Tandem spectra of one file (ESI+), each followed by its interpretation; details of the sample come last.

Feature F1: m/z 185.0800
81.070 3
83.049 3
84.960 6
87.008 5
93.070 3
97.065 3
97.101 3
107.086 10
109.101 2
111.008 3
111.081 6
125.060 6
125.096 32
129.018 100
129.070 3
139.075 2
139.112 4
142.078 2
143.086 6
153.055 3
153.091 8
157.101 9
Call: Losses from the precursor: C4H8 to 129.018. By mass alone: 129.018 C5H5O4+, 125.096 C8H13O+, 125.060 C7H9O2+, 111.081 C7H11O+, 107.086 C8H11+. Formula: undetermined. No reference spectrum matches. RT = 457 s

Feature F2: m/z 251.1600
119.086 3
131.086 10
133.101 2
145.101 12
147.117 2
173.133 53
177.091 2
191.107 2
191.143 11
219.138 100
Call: Formula: undetermined. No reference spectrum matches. RT = 455 s

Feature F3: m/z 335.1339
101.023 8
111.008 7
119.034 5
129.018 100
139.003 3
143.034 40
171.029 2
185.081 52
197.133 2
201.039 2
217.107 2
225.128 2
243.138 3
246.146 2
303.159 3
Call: Likely formula C14H22O9 ([M+H]+, ion C14H23O9+). Class: Carboxylic acids and derivatives. RT = 458 s.
Annotated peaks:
- 101.023 = C4H5O3+
- 111.008 = C5H3O3+
- 119.034 = C4H7O4+
- 129.018 = C5H5O4+
- 143.034 = C6H7O4+
- 185.081 = C9H13O4+
Chance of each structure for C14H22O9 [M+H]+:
- CCCCOC(=O)COC(=O)CC(O)(CC(=O)OC)C(=O)OC: 8%
- CCCCOC(=O)CC(O)(CC(=O)OCC(=O)OC)C(=O)OC (in silico): 3%
- other: 89%

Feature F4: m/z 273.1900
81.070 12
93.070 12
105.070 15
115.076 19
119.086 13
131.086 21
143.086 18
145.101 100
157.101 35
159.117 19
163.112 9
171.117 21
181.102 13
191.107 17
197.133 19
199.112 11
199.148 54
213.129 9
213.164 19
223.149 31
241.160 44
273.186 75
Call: By mass alone: 115.076 C6H11O2+, 81.070 C6H9+. Formula: undetermined. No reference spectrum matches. RT = 450 s

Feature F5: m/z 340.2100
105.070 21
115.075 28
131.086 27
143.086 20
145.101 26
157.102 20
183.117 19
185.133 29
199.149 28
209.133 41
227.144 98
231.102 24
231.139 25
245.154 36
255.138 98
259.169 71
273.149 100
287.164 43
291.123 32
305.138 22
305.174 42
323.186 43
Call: By mass alone: 157.102 C12H13+, 143.086 C11H11+, 115.075 C6H11O2+, 105.070 C8H9+. Formula: undetermined. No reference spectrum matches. RT = 456 s

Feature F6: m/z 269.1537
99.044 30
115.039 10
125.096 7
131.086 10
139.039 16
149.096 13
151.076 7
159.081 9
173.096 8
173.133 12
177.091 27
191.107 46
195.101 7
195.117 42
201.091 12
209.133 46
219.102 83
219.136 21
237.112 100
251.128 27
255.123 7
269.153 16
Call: Best ion formula, uncertain: C18H21O2+. RT = 454 s

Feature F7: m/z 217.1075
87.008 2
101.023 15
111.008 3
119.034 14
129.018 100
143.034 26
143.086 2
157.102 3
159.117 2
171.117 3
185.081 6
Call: Likely formula C10H16O5 ([M+H]+, ion C10H17O5+). Class: Keto acids and derivatives. RT = 457 s.
Annotated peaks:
- 101.023 = C4H5O3+
- 119.034 = C4H7O4+ loss of C6H10O
- 129.018 = C5H5O4+ loss of C5H12O
- 143.034 = C6H7O4+ loss of C4H10O
- 185.081 = C9H13O4+ loss of CH4O

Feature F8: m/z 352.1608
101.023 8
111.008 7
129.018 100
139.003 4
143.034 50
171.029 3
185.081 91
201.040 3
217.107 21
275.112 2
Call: Tentatively CCCCOC(=O)COC(=O)CC(O)(CC(=O)OC)C(=O)OC or a related isomer (C14H22O9, [M+NH4]+). Class: Carboxylic acids and derivatives. RT = 457 s.
Annotated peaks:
- 101.023 = C4H5O3+
- 111.008 = C5H3O3+
- 129.018 = C5H5O4+
- 143.034 = C6H7O4+
- 185.081 = C9H13O4+
- 217.107 = C10H17O5+

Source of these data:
Source given for the study: environmental samples
MS platform: Q Exactive
Preparation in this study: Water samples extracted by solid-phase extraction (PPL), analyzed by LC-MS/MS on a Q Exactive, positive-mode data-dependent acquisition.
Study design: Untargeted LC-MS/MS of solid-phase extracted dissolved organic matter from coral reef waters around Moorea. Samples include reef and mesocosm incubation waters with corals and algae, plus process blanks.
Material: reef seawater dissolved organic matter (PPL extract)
Extract: solid-phase extraction (PPL)
Setting: coral reef, Moorea
Title: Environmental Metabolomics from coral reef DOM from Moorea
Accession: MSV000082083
